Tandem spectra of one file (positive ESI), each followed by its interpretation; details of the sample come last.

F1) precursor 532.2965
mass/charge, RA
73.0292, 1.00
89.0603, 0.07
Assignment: Tentative composition C22H46NO13+. This spectrum alone may not be enough to confirm it. Retention 5.6 min. Energy setting: 55.
Peak formulas, by exact mass: 73.0292 C3H5O2+; 89.0603 C4H9O2+

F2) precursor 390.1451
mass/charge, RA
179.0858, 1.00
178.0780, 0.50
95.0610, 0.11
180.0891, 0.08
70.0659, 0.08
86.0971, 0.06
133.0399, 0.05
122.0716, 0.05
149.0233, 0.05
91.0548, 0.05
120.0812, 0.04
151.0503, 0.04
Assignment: [M+H]+ of C22H19N3O4; a weak lead is O=C(NC(Cc1ccnnc1)C(=O)O)OCC1c2ccccc2-c2ccccc21 or something close to it. Class: Fluorenes. Retention 5.7 min. Energy setting: 55.
Peak formulas, by exact mass: 70.0659 C4H8N+; 91.0548 C7H7+; 95.0610 C5H7N2+; 120.0812 C8H10N+; 122.0716 C6H8N3+; 133.0399 C7H5N2O+; 149.0233 C8H5O3+; 151.0503 C7H7N2O2+; 178.0780 C14H10+•; 179.0858 C14H11+

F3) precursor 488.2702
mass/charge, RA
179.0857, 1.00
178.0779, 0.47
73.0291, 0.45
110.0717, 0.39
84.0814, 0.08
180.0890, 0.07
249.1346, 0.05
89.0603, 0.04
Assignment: Fragments with one fitting formula: 110.0717 C5H8N3+, 84.0814 C5H10N+, 73.0291 C3H5O2+. The spectrum may be mixed. Retention 5.6 min. Energy setting: 55.

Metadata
Species: Bacteroides thetaiotaomicron
MS platform: Thermo Q-Exactive HF
Treatment: 13C-labelled inulin tracer
Method: Fmoc-derivatization-LC-HRMS
Material: microbial cells
Time: 24 h
Strain: ATCC 29148
Sample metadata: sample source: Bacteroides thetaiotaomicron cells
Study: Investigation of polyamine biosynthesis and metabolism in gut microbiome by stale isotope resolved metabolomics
